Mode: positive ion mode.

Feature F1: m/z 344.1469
59.0496/18 <C3H7O+>
81.0701/9 <C6H9+>
99.0441/17 <C5H7O2+>
107.0855/15 <C8H11+>
109.0649/10 <C7H9O+>
121.1012/11 <C9H13+>
123.0805/10 <C8H11O+>
125.0962/20 <C8H13O+>
127.0754/11 <C7H11O2+>
135.0807/11 <C9H11O+>
137.0965/8 <C9H13O+>
143.1068/9 <C8H15O2+>
149.0963/9 <C10H13O+>
183.1019/9 <C10H15O3+>
202.0849/10
309.0863/10
309.1690/11
344.1470/100 <C17H23NNaO5+ (precursor)>
-> Ion formula probably C17H23NNaO5+. Another ion of the same compound would help confirm this. Elutes at 3.2 min.

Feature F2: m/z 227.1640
71.0494/12 <C4H7O+>
81.0700/18 <C6H9+>
83.0492/44 <C5H7O+>
90.9765/50
99.0439/20 <C5H7O2+>
99.0804/17 <C6H11O+>
105.0336/23 <C7H5O+>
109.0648/13 <C7H9O+>
109.1013/21 <C8H13+>
121.0285/21
123.0806/27 <C8H11O+>
127.0755/97 <C7H11O2+>
133.1013/13 <C10H13+>
149.0597/100
153.0910/14 <C9H13O2+>
205.0655/32
209.1536/19 <C13H21O2+>
223.0756/53
-> Ion C13H23O3+, likely [M+H]+ of C13H22O3; structure open. Elutes at 3.4 min.

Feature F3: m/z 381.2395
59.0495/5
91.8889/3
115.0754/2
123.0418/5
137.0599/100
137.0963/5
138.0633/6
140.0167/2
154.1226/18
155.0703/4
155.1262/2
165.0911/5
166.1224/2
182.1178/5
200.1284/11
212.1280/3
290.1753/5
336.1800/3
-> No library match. Ranked ion formulas (unconfirmed): C20H33N2O5+ 0.09. Small ions: 154.1226 C9H16NO+, 137.0963 C9H13O+, 137.0599 C8H9O2+. Elutes at 3.5 min.

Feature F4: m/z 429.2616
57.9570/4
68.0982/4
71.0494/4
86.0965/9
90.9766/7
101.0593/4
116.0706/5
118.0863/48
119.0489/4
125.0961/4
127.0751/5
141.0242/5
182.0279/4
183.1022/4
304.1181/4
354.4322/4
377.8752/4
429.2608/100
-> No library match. No formula scored well. Small ions: 127.0751 C7H11O2+, 125.0961 C8H13O+, 118.0863 C5H12NO2+, 116.0706 C5H10NO2+, 86.0965 C5H12N+, 71.0494 C4H7O+. Often a marker: 86.0965 (leucine or isoleucine immonium); isomers are possible. Elutes at 3.5 min.

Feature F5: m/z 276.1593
86.0965/24 <C5H12N+>
90.9766/3
91.8883/4
93.0698/5 <C7H9+>
95.0854/4 <C7H11+>
97.0646/6 <C6H9O+>
112.0758/10 <C6H10NO+>
115.0752/4 <C6H11O2+>
121.1013/6 <C9H13+>
123.0442/27 <C7H7O2+>
125.0964/4 <C8H13O+>
128.1072/6 <C7H14NO+>
133.1013/5 <C10H13+>
138.0917/7 <C8H12NO+>
154.1226/5 <C9H16NO+>
212.1649/7
223.1325/4 <C13H19O3+>
276.1592/100 <C16H22NO3+ (precursor)>
-> Ion C16H22NO3+, likely [M+H]+ of C16H21NO3; structure open. Elutes at 3.6 min.
Chance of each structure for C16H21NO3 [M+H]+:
  O=C(C=CCCc1ccc(O)c(O)c1)N1CCCCC1 (in silico): 0.21
  something else: 0.79

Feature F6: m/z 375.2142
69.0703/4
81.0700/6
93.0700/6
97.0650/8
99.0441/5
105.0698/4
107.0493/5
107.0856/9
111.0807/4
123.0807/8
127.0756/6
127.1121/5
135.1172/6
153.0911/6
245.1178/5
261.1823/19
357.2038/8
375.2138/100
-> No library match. No formula scored well. Precursor loses H2O to 357.2038. Small ions: 135.1172 C10H15+, 127.1121 C8H15O+, 127.0756 C7H11O2+, 123.0807 C8H11O+, 111.0807 C7H11O+, 107.0856 C8H11+, 107.0493 C7H7O+, 105.0698 C8H9+, 99.0441 C5H7O2+, 97.0650 C6H9O+, 93.0700 C7H9+, 81.0700 C6H9+, 69.0703 C5H9+. Elutes at 3.7 min.

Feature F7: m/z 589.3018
299.1388/36 <C17H19N2O3+>
301.1546/13 <C17H21N2O3+>
333.1832/35 <C21H23N3O+•>
334.1880/8
343.1651/31 <C19H23N2O4+>
346.1909/51 <C22H24N3O+>
347.1951/12
348.2069/50 <C22H26N3O+>
349.2101/11
392.1961/16 <C23H26N3O3+>
406.2117/29 <C24H28N3O3+>
407.2160/10
421.2353/24
422.2394/7
464.2177/100 <C26H30N3O5+>
465.2235/72
466.2318/37
589.3011/18 <C33H41N4O6+ (precursor)>
-> Ion C33H41N4O6+, likely [M+H]+ of C33H40N4O6; structure open. Class: Tetrapyrroles and derivatives. Elutes at 3.8 min.
Chance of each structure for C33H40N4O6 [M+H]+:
  CC=C1C(=CC2=NC(=Cc3[nH]c(CC4NC(=O)C(CC)=C4C)c(C)c3CCC(=O)O)C(CCC(=O)O)=C2C)NC(=O)C1C (in silico): 0.10
  something else: 0.90

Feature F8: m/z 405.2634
107.0855/20 <C8H11+>
145.1014/23 <C11H13+>
147.1168/26 <C11H15+>
159.1169/16 <C12H15+>
161.1324/19 <C12H17+>
197.1328/19 <C15H17+>
199.1483/28 <C15H19+>
213.1638/35 <C16H21+>
231.1743/19 <C16H23O+>
245.1533/15 <C16H21O2+>
307.2417/35 <C23H31+>
323.2365/14 <C23H31O+>
325.2523/100 <C23H33O+>
335.2367/30
353.2471/80
369.2422/38 <C24H33O3+>
371.2578/67
389.2682/30
-> The ion is C24H37O5+. Class: Steroids and steroid derivatives. A better scan would help confirm this. Elutes at 3.8 min.

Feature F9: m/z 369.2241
81.0699/7 <C6H9+>
93.0699/9 <C7H9+>
95.0854/8 <C7H11+>
101.0599/22 <C5H9O2+>
107.0856/11 <C8H11+>
121.1013/8 <C9H13+>
133.1016/9 <C10H13+>
137.0962/8 <C9H13O+>
145.1013/14 <C11H13+>
147.1168/15 <C11H15+>
161.1326/8 <C12H17+>
199.1482/14 <C15H19+>
213.1644/7 <C16H21+>
307.2419/16
325.2522/46
335.2358/13
353.2470/26
369.2243/100 <C18H34NaO6+ (precursor)>
-> The ion is C18H34NaO6+. Another ion of the same compound would help confirm this. Elutes at 3.8 min.

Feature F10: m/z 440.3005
59.0497/29 <C3H7O+>
95.0857/13 <C7H11+>
99.0443/11 <C5H7O2+>
115.0758/18 <C6H11O2+>
117.0914/10 <C6H13O2+>
125.0965/10 <C8H13O+>
133.1015/10 <C10H13+>
197.0795/10
269.1535/11
317.1259/12
333.2218/16
351.2321/53 <C24H31O2+>
353.2479/15
369.2424/100 <C24H33O3+>
370.2459/20
371.2578/14
387.2527/32 <C24H35O4+>
405.2640/29 <C24H37O5+>
-> Ion C24H42NO6+, likely [M+NH4]+ of C24H38O6; structure open. Class: Steroids and steroid derivatives. Elutes at 3.8 min.
Chance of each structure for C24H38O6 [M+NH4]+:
  CC(CCC(=O)O)C1CCC2C3C(=O)C(O)C4CC(O)CCC4(C)C3CC(O)C12C: 0.18
  CC(CCC(=O)O)C1CCC2C3C(O)CC4CC(O)CCC4(C)C3C(O)C(=O)C12C: 0.11
  CC(CCC(=O)O)C1CCC2C3C(O)CC4CC(=O)C(O)CC4(C)C3CC(O)C12C: 0.08
  Monoketocholic acid, CC(CCC(=O)O)C1CCC2C3C(O)CC4CC(O)CC(=O)C4(C)C3CC(O)C12C: 0.04
  CC(CCC(=O)O)C1CCC2C3C(O)CC4CC(O)CCC4(C)C3CC(=O)OC12C: 0.03
  something else: 0.56

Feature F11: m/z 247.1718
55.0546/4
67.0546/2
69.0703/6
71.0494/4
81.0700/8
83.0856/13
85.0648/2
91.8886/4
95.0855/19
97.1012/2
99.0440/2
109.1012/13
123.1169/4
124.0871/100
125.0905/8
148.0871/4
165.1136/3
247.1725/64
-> The ion at 124.0871 would be the monomer if this is a proton-bound dimer. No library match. No formula scored well. Small ions: 83.0856 C6H11+, 69.0703 C5H9+. Elutes at 3.9 min.

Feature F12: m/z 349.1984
67.0545/5 <C5H7+>
81.0699/3 <C6H9+>
83.0856/4 <C6H11+>
90.9765/6
95.0854/6 <C7H11+>
109.1013/4 <C8H13+>
141.0910/4 <C8H13O2+>
145.1012/4 <C11H13+>
149.0596/3 <C9H9O2+>
149.1323/4 <C11H17+>
157.0854/3 <C8H13O3+>
159.1014/3 <C8H15O3+>
173.1172/11 <C9H17O3+>
225.1096/6 <C10H18NaO4+>
261.1462/4 <C14H22NaO3+>
313.1780/4
315.1814/3
349.1983/100 <C18H30NaO5+ (precursor)>
-> Ion formula probably C18H30NaO5+. Elutes at 4.0 min.

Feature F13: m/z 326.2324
86.0964/100 <C5H12N+>
93.0700/21 <C7H9+>
95.0854/12 <C7H11+>
107.0856/12 <C8H11+>
109.1013/13 <C8H13+>
132.1021/73 <C6H14NO2+>
133.1012/13 <C10H13+>
135.1170/17 <C10H15+>
149.1325/13 <C11H17+>
177.1273/14 <C12H17O+>
197.0812/13 <C10H13O4+>
217.0863/15
231.1014/21
259.0963/28
262.2164/12 <C17H28NO+>
266.1205/21
291.1219/44
291.1953/12 <C18H27O3+>
-> Ion C18H32NO4+, likely [M+H]+ of C18H31NO4; structure open. Elutes at 4.0 min.

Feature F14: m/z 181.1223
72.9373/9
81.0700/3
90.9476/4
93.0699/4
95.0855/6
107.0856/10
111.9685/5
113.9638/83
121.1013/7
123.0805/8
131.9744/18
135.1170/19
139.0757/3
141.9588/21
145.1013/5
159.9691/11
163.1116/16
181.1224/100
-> The ion is C11H17O2+. A better scan would help confirm this. Elutes at 4.0 min.

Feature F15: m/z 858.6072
109.1015/7 <C8H13+>
130.0106/6
158.8916/7
222.0125/7
276.8376/6
307.2422/7 <C23H31+>
325.2528/8 <C23H33O+>
353.2474/17 <C24H33O2+>
389.2687/14 <C24H37O4+>
407.2798/24 <C24H39O5+>
429.2597/12
451.2429/42 <C35H31+>
452.2468/20
452.3369/100 <C26H46NO5+>
453.3409/27
498.8813/7
567.9324/8
658.3680/9
-> Ion formula probably C50H84NO10+. Another ion of the same compound would help confirm this. Elutes at 4.1 min.

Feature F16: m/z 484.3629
85.0283/3
89.0596/4
91.8890/4
101.0597/12 <C5H9O2+>
103.0390/4
121.1013/3
133.0862/4
159.1168/4 <C12H15+>
161.1321/3
162.1123/100 <C7H16NO3+>
163.1156/6
227.1791/4 <C17H23+>
395.2946/5 <C27H39O2+>
413.3048/40 <C27H41O3+>
414.3087/13
426.1938/4
431.3161/19 <C27H43O4+>
432.3188/6
-> Ion formula probably C27H50NO6+. Class: Steroids and steroid derivatives. Elutes at 4.4 min.

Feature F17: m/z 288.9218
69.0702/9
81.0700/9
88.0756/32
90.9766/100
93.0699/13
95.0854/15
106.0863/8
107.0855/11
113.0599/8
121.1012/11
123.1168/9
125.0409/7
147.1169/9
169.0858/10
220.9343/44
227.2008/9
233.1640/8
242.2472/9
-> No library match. No formula scored well. Small ions: 88.0756 C4H10NO+, 81.0700 C6H9+, 69.0702 C5H9+. Elutes at 4.4 min.

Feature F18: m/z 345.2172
90.9765/11
91.8875/9
95.0854/15 <C7H11+>
97.0646/12 <C6H9O+>
123.0803/13 <C8H11O+>
146.0603/31 <C9H8NO+>
147.0554/29 <C8H7N2O+>
189.1118/11
205.0609/10 <C10H9N2O3+>
206.0682/10 <C10H10N2O3+•>
219.0760/21 <C11H11N2O3+>
275.2005/10 <C18H27O2+>
284.2003/25 <C19H26NO+>
285.1954/94 <C18H25N2O+>
286.1987/31
291.1943/11
293.2102/11
345.2173/100 <C20H29N2O3+ (precursor)>
-> Ion C20H29N2O3+, likely [M+H]+ of C20H28N2O3; structure open. A better scan would help confirm this. Elutes at 4.4 min.

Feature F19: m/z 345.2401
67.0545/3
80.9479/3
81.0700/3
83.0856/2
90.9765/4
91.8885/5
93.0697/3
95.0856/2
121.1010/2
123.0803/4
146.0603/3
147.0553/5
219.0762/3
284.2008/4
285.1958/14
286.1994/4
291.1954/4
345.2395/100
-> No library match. No formula scored well. Small ions: 123.0803 C8H11O+, 121.1010 C9H13+, 95.0856 C7H11+, 93.0697 C7H9+, 83.0856 C6H11+, 81.0700 C6H9+, 67.0545 C5H7+. Elutes at 4.4 min.

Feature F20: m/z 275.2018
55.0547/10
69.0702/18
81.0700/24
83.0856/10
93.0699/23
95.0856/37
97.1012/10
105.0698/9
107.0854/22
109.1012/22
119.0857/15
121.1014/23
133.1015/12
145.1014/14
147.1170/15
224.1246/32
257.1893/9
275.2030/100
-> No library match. No formula scored well. Small ions: 147.1170 C11H15+, 145.1014 C11H13+, 133.1015 C10H13+, 121.1014 C9H13+, 119.0857 C9H11+, 109.1012 C8H13+, 107.0854 C8H11+, 105.0698 C8H9+, 97.1012 C7H13+, 95.0856 C7H11+, 93.0699 C7H9+, 83.0856 C6H11+, 81.0700 C6H9+, 69.0702 C5H9+, 55.0547 C4H7+. Elutes at 4.5 min.

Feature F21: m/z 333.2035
55.0546/4 <C4H7+>
81.0699/8 <C6H9+>
83.0856/5 <C6H11+>
93.0697/7 <C7H9+>
95.0853/9 <C7H11+>
97.0648/9 <C6H9O+>
97.1011/12 <C7H13+>
101.0599/4 <C5H9O2+>
109.1013/7 <C8H13+>
113.0598/4 <C6H9O2+>
123.0802/4 <C8H11O+>
125.0960/8 <C8H13O+>
128.9532/5
155.1065/5 <C9H15O2+>
171.1015/13 <C9H15O3+>
189.1123/36 <C9H17O4+>
279.2317/9
333.2033/100 <C18H30NaO4+ (precursor)>
-> Ion C18H30NaO4+, likely [M+Na]+ of C18H30O4; structure open. A better scan would help confirm this. Elutes at 4.6 min.

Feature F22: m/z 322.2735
62.0604/100 <C2H8NO+>
67.0545/8 <C5H7+>
79.0543/4 <C6H7+>
81.0699/12 <C6H9+>
93.0699/10 <C7H9+>
95.0855/13 <C7H11+>
107.0855/7 <C8H11+>
109.1013/4
121.1013/5 <C9H13+>
123.1169/3
131.0857/3
135.1168/6 <C10H15+>
145.1011/3
159.1167/3
165.0911/5 <C10H13O2+>
177.1636/4
199.1697/9 <C12H23O2+>
322.2738/8 <C20H36NO2+ (precursor)>
-> A weak lead: NAE 18:3, C20H35NO2, [M+H]+. Elutes at 4.8 min.

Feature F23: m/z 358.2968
81.0699/92 <C6H9+>
83.0856/41 <C6H11+>
93.0699/50 <C7H9+>
95.0855/100 <C7H11+>
107.0855/67 <C8H11+>
109.1012/82 <C8H13+>
119.0857/45 <C9H11+>
121.1012/73 <C9H13+>
133.1013/63 <C10H13+>
135.1169/92 <C10H15+>
147.1170/69 <C11H15+>
149.1325/62 <C11H17+>
161.1323/95 <C12H17+>
163.1480/40 <C12H19+>
175.1481/57 <C13H19+>
189.1640/43 <C14H21+>
201.1641/51
215.1793/55
-> Ion formula probably C20H40NO4+. A better scan would help confirm this. Elutes at 4.9 min.

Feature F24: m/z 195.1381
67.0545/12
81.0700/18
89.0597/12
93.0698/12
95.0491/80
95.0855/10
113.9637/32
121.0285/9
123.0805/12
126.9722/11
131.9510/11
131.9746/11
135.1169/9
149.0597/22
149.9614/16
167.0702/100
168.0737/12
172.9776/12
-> Ion C12H19O2+, likely [M+H]+ of C12H18O2; structure open. Some main peaks are unassigned, so the spectrum may be mixed. Elutes at 4.9 min.

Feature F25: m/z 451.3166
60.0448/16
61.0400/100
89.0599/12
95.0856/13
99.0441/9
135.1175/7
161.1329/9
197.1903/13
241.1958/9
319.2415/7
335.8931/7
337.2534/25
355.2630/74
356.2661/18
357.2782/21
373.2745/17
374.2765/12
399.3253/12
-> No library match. Ranked ion formulas (unconfirmed): C25H43N2O5+ 0.78. Under C25H43N2O5+: fragment formulas: 373.2745 C24H37O3+, 357.2782 C24H37O2+, 355.2630 C24H35O2+, 337.2534 C24H33O+, 319.2415 C24H31+, 241.1958 C18H25+, 197.1903 C13H25O+, 161.1329 C12H17+, 135.1175 C10H15+, 99.0441 C5H7O2+, 95.0856 C7H11+, 60.0448 C2H6NO+. Elutes at 5.0 min.

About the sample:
Source: Homo sapiens
Instrument: Q Exactive
Preparation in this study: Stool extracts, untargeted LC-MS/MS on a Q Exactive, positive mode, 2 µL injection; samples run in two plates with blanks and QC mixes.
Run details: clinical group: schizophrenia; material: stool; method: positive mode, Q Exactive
Project: Schizophrenia and aging study
